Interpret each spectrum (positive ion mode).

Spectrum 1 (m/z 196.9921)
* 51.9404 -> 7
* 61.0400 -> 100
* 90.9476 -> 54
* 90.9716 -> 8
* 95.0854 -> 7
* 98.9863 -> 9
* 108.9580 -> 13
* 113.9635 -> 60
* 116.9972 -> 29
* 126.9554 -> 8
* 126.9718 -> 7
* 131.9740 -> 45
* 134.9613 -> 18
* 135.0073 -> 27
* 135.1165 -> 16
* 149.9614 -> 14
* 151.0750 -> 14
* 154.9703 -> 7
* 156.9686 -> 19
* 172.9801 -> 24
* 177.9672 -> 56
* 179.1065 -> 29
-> Unassigned. Retention time: 7 s.

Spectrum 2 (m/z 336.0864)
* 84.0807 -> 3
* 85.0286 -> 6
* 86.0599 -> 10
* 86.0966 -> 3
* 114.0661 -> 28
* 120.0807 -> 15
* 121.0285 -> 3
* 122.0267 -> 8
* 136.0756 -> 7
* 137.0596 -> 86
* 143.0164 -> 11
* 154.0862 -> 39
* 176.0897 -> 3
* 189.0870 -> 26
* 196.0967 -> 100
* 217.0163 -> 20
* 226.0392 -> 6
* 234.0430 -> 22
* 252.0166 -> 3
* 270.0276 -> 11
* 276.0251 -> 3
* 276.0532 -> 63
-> Fragments with one fitting formula: 154.0862 C8H12NO2+, 136.0756 C8H10NO+, 120.0807 C8H10N+, 114.0661 C4H8N3O+, 86.0599 C4H8NO+, 85.0286 C4H5O2+. Candidate ion formulas, none certain: C11H18N3O7S+, score 0.12. Retention time: 44 s.

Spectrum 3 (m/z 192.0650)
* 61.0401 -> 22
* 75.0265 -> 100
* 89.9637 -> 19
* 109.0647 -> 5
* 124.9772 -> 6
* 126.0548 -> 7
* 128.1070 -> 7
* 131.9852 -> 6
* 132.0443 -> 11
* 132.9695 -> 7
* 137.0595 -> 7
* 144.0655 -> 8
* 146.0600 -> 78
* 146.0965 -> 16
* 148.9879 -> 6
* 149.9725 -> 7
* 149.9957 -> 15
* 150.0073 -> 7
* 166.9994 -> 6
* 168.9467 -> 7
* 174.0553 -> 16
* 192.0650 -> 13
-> C10H10NO3+; most likely C10H9NO3 as [M+H]+. No structure assigned. Retention time: 46 s.

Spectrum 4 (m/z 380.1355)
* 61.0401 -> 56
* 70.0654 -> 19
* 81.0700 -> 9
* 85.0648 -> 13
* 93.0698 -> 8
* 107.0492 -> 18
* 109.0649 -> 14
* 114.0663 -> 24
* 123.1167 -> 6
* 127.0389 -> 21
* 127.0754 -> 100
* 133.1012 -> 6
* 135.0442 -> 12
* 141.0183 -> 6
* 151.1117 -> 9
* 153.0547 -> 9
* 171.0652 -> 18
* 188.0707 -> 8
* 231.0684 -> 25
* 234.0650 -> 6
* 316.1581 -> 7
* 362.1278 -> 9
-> Fragments with one fitting formula: 171.0652 C8H11O4+, 153.0547 C8H9O3+, 151.1117 C10H15O+, 141.0183 C6H5O4+, 133.1012 C10H13+, 127.0754 C7H11O2+, 127.0389 C6H7O3+, 123.1167 C9H15+, 114.0663 C4H8N3O+, 109.0649 C7H9O+, 107.0492 C7H7O+, 93.0698 C7H9+, 85.0648 C5H9O+, 81.0700 C6H9+, 70.0654 C4H8N+. Often a marker: 70.0654 (proline immonium); isomers are possible. Candidate ion formulas, none certain: C19H18N5O4+, score 0.18. Retention time: 56 s.

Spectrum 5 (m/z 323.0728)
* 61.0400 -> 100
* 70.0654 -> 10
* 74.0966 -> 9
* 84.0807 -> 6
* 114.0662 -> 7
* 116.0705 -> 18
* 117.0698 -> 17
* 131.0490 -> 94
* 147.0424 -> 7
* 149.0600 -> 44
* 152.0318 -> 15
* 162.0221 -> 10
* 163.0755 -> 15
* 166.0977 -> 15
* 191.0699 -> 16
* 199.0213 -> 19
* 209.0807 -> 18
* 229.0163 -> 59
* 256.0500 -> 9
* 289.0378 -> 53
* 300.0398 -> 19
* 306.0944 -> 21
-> Fragments with one fitting formula: 117.0698 C9H9+, 116.0705 C5H10NO2+, 114.0662 C4H8N3O+, 84.0807 C5H10N+, 74.0966 C4H12N+, 70.0654 C4H8N+. Retention time: 61 s.

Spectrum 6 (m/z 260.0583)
* 61.0400 -> 3
* 84.0444 -> 10 "C4H6NO+"
* 84.0808 -> 12 "C5H10N+"
* 86.0965 -> 23
* 93.0697 -> 2
* 98.0600 -> 2
* 121.0647 -> 87 "C8H9O+"
* 122.0679 -> 3
* 130.0498 -> 5 "C5H8NO3+"
* 130.0862 -> 10 "C6H12NO2+"
* 132.1018 -> 16
* 138.0913 -> 100 "C8H12NO+"
* 139.0949 -> 4
* 163.0756 -> 4
* 180.1018 -> 54 "C10H14NO2+ (*Oc1ccc(CCNC(C)=O)cc1)"
* 181.1049 -> 2
* 197.1282 -> 4
* 198.1117 -> 3
* 201.0215 -> 13 "C8H9O4S+ (*CCc1ccc(OS(=O)(=O)O)cc1)"
* 218.0482 -> 26 "C8H12NO4S+ loss of C2H2O"
* 244.1173 -> 3
* 260.0580 -> 15 "precursor"
-> Likely [4-(2-acetamidoethyl)phenyl] hydrogen sulfate, CC(=O)NCCc1ccc(OS(=O)(=O)O)cc1 (C10H13NO5S, [M+H]+). Likely class: Organic sulfuric acids and derivatives. Retention time: 61 s.
Candidates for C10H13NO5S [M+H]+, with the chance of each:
[4-(2-acetamidoethyl)phenyl] hydrogen sulfate, CC(=O)NCCc1ccc(OS(=O)(=O)O)cc1 73%
other 27%

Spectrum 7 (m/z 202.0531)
* 61.0400 -> 1
* 68.0497 -> 2
* 85.0648 -> 1
* 95.0855 -> 1
* 114.1277 -> 2
* 116.9744 -> 8
* 119.0856 -> 1
* 132.9694 -> 25
* 134.9850 -> 4
* 137.0963 -> 3
* 139.0451 -> 4
* 148.9645 -> 1
* 150.9801 -> 13
* 156.1384 -> 2
* 158.9880 -> 2
* 160.9643 -> 7
* 165.0911 -> 1
* 178.9749 -> 9
* 184.0086 -> 4
* 184.0426 -> 100 "C8H10NO2S+ loss of H2O"
* 185.0457 -> 4
* 202.0532 -> 5 "precursor"
-> Ion formula probably C8H12NO3S+. This ion alone may not settle the call. Retention time: 61 s.

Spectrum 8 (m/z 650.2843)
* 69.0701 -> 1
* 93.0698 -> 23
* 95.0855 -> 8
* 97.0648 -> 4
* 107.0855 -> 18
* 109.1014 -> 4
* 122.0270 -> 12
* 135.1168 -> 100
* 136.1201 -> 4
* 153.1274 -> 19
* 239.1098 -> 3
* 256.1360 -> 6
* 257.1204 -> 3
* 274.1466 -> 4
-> Fragments with one fitting formula: 153.1274 C10H17O+, 135.1168 C10H15+, 107.0855 C8H11+, 95.0855 C7H11+, 93.0698 C7H9+. Retention time: 112 s.

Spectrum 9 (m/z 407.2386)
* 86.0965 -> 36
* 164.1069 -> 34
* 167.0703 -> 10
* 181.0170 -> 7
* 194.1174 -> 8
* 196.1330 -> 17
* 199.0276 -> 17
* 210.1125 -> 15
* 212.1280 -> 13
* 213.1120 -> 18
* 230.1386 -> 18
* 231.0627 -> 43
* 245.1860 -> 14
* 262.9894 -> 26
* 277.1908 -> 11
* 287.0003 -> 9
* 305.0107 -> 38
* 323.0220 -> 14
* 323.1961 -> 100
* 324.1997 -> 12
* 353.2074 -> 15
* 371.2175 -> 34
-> Neutral losses: 2 H2O to 371.2175, 3 H2O to 353.2074, C6H10O5 to 245.1860. Fragments with one fitting formula: 164.1069 C10H14NO+, 86.0965 C5H12N+. Often a marker: 86.0965 (leucine or isoleucine immonium); isomers are possible. Retention time: 122 s.

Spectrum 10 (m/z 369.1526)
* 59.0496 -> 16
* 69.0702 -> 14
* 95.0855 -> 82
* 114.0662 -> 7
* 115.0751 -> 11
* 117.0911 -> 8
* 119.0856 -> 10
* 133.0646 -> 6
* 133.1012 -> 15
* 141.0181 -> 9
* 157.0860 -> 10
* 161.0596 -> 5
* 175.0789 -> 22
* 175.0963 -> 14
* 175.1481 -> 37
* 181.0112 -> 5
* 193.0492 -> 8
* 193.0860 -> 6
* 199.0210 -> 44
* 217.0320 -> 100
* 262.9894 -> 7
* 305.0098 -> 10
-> Fragments with one fitting formula: 157.0860 C8H13O3+, 133.1012 C10H13+, 119.0856 C9H11+, 117.0911 C6H13O2+, 115.0751 C6H11O2+, 114.0662 C4H8N3O+, 95.0855 C7H11+, 69.0702 C5H9+, 59.0496 C3H7O+. Candidate ion formulas, none certain: C16H26NaO8+, score 0.08. Retention time: 126 s.

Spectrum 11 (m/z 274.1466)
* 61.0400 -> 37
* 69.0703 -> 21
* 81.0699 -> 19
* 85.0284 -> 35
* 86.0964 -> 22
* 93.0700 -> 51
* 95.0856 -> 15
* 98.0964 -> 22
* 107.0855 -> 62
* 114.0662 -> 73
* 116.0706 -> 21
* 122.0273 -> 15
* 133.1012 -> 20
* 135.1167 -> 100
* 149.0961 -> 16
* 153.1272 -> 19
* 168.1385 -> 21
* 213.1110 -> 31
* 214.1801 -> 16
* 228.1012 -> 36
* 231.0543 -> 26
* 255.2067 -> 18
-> Fragments with one fitting formula: 168.1385 C10H18NO+, 153.1272 C10H17O+, 135.1167 C10H15+, 116.0706 C5H10NO2+, 107.0855 C8H11+, 98.0964 C6H12N+, 95.0856 C7H11+, 93.0700 C7H9+, 86.0964 C5H12N+, 85.0284 C4H5O2+, 81.0699 C6H9+, 69.0703 C5H9+. Often a marker: 86.0964 (leucine or isoleucine immonium); isomers are possible. Retention time: 156 s.

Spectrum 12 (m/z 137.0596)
* 55.0547 -> 4
* 55.9348 -> 9
* 57.0339 -> 27 "C3H5O+ loss of C5H4O"
* 67.0545 -> 27 "C5H7+ loss of C3H2O2"
* 68.9974 -> 15 "C3HO2+ loss of C5H8"
* 79.0543 -> 20 "C6H7+ loss of C2H2O2"
* 81.0699 -> 100 "C6H9+ loss of C2O2"
* 91.0542 -> 45 "C7H7+ loss of CH2O2"
* 92.0575 -> 8
* 93.0698 -> 16 "C7H9+ loss of CO2"
* 95.0490 -> 12 "C6H7O+ loss of C2H2O"
* 95.0854 -> 52
* 109.0647 -> 54 "C7H9O+ loss of CO"
* 109.0760 -> 8
* 109.1010 -> 21
* 110.0599 -> 14
* 119.0493 -> 10 "C8H7O+ loss of H2O"
* 120.0445 -> 13
* 121.0647 -> 4
* 122.0360 -> 9
* 128.9507 -> 8
* 137.0596 -> 97 "precursor"
-> C8H9O2+; most likely C8H8O2 as [M+H]+. No structure assigned. Retention time: 156 s.

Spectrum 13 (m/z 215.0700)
* 55.0546 -> 1
* 61.0402 -> 2
* 72.0810 -> 5
* 83.0856 -> 2
* 89.9636 -> 2
* 93.0698 -> 2
* 95.0490 -> 2
* 95.0854 -> 3
* 105.0335 -> 27 "C7H5O+"
* 109.1011 -> 1
* 126.0915 -> 4
* 137.0233 -> 100 "C7H5O3+ loss of C6H6"
* 138.0265 -> 3
* 149.9962 -> 2
* 151.1116 -> 1
* 154.1228 -> 3
* 180.1381 -> 7
* 181.0494 -> 2
* 199.0601 -> 6
* 215.0701 -> 56 "precursor"
-> Tentatively 2,4-Dihydroxybenzophenone, O=C(c1ccccc1)c1ccc(O)cc1O or a related isomer (C13H10O3, [M+H]+). Likely class: Benzene and substituted derivatives. Retention time: 158 s.
Candidates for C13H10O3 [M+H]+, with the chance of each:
2,4-Dihydroxybenzophenone, O=C(c1ccccc1)c1ccc(O)cc1O 36%
other 64%

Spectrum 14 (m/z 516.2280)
* 69.0702 -> 46 "C5H9+"
* 70.0655 -> 1
* 73.0651 -> 5 "C4H9O+"
* 85.0284 -> 22 "C4H5O2+"
* 97.0284 -> 8 "C5H5O2+"
* 97.0647 -> 12 "C6H9O+"
* 103.0389 -> 1
* 114.0664 -> 4
* 115.0753 -> 45 "C6H11O2+"
* 127.0389 -> 7 "C6H7O3+"
* 141.0182 -> 20 "C6H5O4+"
* 143.1066 -> 100 "C8H15O2+"
* 144.1102 -> 4
* 145.0495 -> 12 "C6H9O4+"
* 159.0288 -> 4 "C6H7O5+"
* 161.1172 -> 58 "C8H17O3+"
* 163.0600 -> 3
* 173.9721 -> 3
* 233.1178 -> 1
* 245.1166 -> 4 "C15H17O3+"
* 263.1272 -> 5 "C15H19O4+"
* 447.3455 -> 3
-> C20H38NO14+; most likely C20H34O14 as [M+NH4]+. No structure assigned. Retention time: 158 s.

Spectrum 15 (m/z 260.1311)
* 60.0812 -> 10 "C3H10N+"
* 61.0401 -> 2
* 71.0857 -> 3
* 85.0285 -> 100 "C4H5O2+"
* 86.0316 -> 2
* 99.0805 -> 4 "C6H11O+"
* 119.0854 -> 4
* 120.0808 -> 2
* 137.0960 -> 3
* 144.1017 -> 2
* 147.0805 -> 7 "C10H11O+"
* 161.0965 -> 2
* 165.0910 -> 6 "C10H13O2+ loss of C2H9NOS"
* 179.1065 -> 2
* 189.0906 -> 2
* 201.1121 -> 13
* 207.1014 -> 3
* 212.1642 -> 2
* 224.1644 -> 4
* 225.1120 -> 2
* 242.1750 -> 2
* 243.1042 -> 6 "C12H19O3S+ loss of NH3"
-> Ion formula probably C12H22NO3S+. Retention time: 164 s.

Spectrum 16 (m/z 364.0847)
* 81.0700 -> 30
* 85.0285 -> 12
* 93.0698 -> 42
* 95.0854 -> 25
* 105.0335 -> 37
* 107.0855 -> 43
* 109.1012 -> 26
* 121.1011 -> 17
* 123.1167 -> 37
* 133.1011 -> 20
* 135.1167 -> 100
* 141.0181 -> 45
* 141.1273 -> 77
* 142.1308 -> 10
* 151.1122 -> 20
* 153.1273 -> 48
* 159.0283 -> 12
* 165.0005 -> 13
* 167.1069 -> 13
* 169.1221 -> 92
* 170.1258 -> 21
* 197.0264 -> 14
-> Candidate ion formulas, none certain: C17H18NO6S+, score 0.88. The first would be C17H17NO6S as [M+H]+. Under C17H18NO6S+: fragments: 197.0264 C9H9O3S+, 165.0005 C8H5O2S+, 159.0283 C6H7O5+, 141.0181 C6H5O4+, 133.1011 C10H13+, 121.1011 C9H13+, 109.1012 C8H13+, 107.0855 C8H11+, 105.0335 C7H5O+, 95.0854 C7H11+, 93.0698 C7H9+, 85.0285 C4H5O2+, 81.0700 C6H9+. Retention time: 172 s.

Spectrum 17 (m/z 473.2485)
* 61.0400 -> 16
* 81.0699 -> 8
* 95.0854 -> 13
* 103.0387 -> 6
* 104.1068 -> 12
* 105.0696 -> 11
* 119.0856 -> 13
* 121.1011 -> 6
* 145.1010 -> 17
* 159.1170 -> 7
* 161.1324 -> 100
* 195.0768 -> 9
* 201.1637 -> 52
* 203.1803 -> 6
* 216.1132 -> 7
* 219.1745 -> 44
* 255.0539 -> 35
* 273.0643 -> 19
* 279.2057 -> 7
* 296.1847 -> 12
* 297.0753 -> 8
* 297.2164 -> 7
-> Fragments with one fitting formula: 161.1324 C12H17+, 159.1170 C12H15+, 145.1010 C11H13+, 121.1011 C9H13+, 119.0856 C9H11+, 105.0696 C8H9+, 104.1068 C5H14NO+, 103.0387 C4H7O3+, 95.0854 C7H11+, 81.0699 C6H9+. Retention time: 172 s.

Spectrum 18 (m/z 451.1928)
* 81.0700 -> 1
* 82.0652 -> 2
* 84.0809 -> 6
* 85.0286 -> 2
* 93.0699 -> 1
* 95.0856 -> 2
* 114.0662 -> 1
* 121.1008 -> 2
* 133.1012 -> 2
* 141.0179 -> 2
* 149.0955 -> 1
* 151.1115 -> 2
* 161.1323 -> 3
* 199.0214 -> 6 "C6H8NaO6+"
* 215.1277 -> 3
* 221.1541 -> 5 "C14H21O2+"
* 239.1635 -> 3
* 275.1262 -> 10 "C14H20NaO4+"
* 275.1612 -> 100 "C15H24NaO3+"
* 276.1639 -> 6
* 293.1716 -> 6 "C15H26NaO4+"
* 451.1930 -> 15 "precursor"
-> C21H32NaO9+; most likely C21H32O9 as [M+Na]+. No structure assigned. Retention time: 177 s.

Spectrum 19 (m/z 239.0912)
* 89.0597 -> 8 "C4H9O2+"
* 93.0698 -> 5 "C7H9+"
* 95.0858 -> 6 "C7H11+"
* 105.0696 -> 5 "C8H9+"
* 119.0853 -> 5 "C9H11+"
* 133.1011 -> 5 "C10H13+"
* 134.0964 -> 56
* 162.0682 -> 5
* 163.0752 -> 5 "C10H11O2+ loss of C2H4O3"
* 175.1114 -> 7
* 177.0547 -> 5 "C10H9O3+ loss of C2H6O2"
* 178.0625 -> 7
* 190.0624 -> 29 "C11H10O3+•"
* 191.0336 -> 16 "C10H7O4+ loss of C2H8O"
* 193.0856 -> 26 "C11H13O3+ loss of CH2O2"
* 197.1284 -> 14
* 206.0577 -> 17 "C11H10O4+•"
* 208.0733 -> 14 "C11H12O4+•"
* 221.0809 -> 100 "C12H13O4+ loss of H2O"
* 221.1172 -> 4
* 222.0846 -> 7
* 239.0914 -> 14 "precursor"
-> Tentatively 3,4,5-Trimethoxycinnamic acid, COc1cc(C=CC(=O)O)cc(OC)c1OC or a related isomer (C12H14O5, [M+H]+). Retention time: 187 s.
Candidates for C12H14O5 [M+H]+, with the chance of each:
3,4,5-Trimethoxycinnamic acid, COc1cc(C=CC(=O)O)cc(OC)c1OC 17%
(5,6,7-trimethoxy-1-benzofuran-2-yl)methanol, COc1cc2cc(CO)oc2c(OC)c1OC 12%
other 71%

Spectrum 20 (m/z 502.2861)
* 59.0496 -> 100 "C3H7O+"
* 61.0401 -> 22
* 97.0283 -> 11 "C5H5O2+"
* 103.0389 -> 36 "C4H7O3+"
* 117.0910 -> 50 "C6H13O2+"
* 127.0752 -> 45 "C7H11O2+"
* 140.0342 -> 16
* 141.0183 -> 42 "C6H5O4+"
* 158.0448 -> 19 "C6H8NO4+"
* 165.0546 -> 13 "C9H9O3+"
* 175.1329 -> 19 "C9H19O3+"
* 176.0548 -> 14 "C6H10NO5+"
* 203.1065 -> 12 "C13H15O2+"
* 207.1014 -> 35 "C12H15O3+"
* 221.1176 -> 13 "C13H17O3+"
* 231.1015 -> 13 "C14H15O3+"
* 249.1111 -> 20 "C14H17O4+"
* 255.0970 -> 13
* 267.1229 -> 19 "C14H19O5+"
* 291.1212 -> 12
* 309.2261 -> 39 "C15H33O6+"
* 425.1443 -> 13
-> C21H44NO12+; most likely C21H40O12 as [M+NH4]+. No structure assigned. Likely class: Organooxygen compounds. A better scan would help confirm this. Retention time: 189 s.

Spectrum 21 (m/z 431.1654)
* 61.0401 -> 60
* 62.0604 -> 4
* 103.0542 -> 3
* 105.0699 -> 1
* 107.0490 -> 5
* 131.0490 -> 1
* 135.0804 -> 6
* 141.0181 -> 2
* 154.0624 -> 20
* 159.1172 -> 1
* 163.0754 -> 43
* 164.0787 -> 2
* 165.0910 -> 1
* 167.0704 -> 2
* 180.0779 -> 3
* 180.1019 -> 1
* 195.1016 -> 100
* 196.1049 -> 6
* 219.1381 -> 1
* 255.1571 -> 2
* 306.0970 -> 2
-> Candidate ion formulas, none certain: C18H27N2O10+, score 0.66. Under C18H27N2O10+: fragments: 195.1016 C11H15O3+, 163.0754 C10H11O2+, 135.0804 C9H11O+, 107.0490 C7H7O+. Retention time: 206 s.

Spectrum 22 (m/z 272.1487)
* 55.0548 -> 25 "C4H7+"
* 81.0700 -> 38 "C6H9+"
* 84.0445 -> 45 "C4H6NO+"
* 95.0855 -> 31 "C7H11+"
* 97.1012 -> 33 "C7H13+"
* 102.0550 -> 29 "C4H8NO2+"
* 105.0699 -> 20 "C8H9+"
* 109.1013 -> 21 "C8H13+"
* 121.1011 -> 31 "C9H13+"
* 125.0960 -> 23 "C8H13O+"
* 130.0500 -> 100 "C5H8NO3+"
* 145.1014 -> 22 "C11H13+"
* 147.1170 -> 33 "C11H15+"
* 148.0604 -> 84 "C5H10NO4+"
* 159.1169 -> 25 "C12H15+"
* 161.0962 -> 64 "C11H13O+"
* 171.1168 -> 20
* 175.1117 -> 22 "C12H15O+ loss of CH7NO4"
* 177.1276 -> 23 "C12H17O+ loss of CH5NO4"
* 225.1024 -> 62
* 253.1951 -> 94
* 254.1985 -> 36
-> Ion formula probably C13H22NO5+. Likely class: Carboxylic acids and derivatives. Retention time: 211 s.

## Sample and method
Source: Homo sapiens
MS platform: Q Exactive
Material: urine
Method: C18 RP-UHPLC, positive mode, Q Exactive
Study: IIN - Seed Urine Data
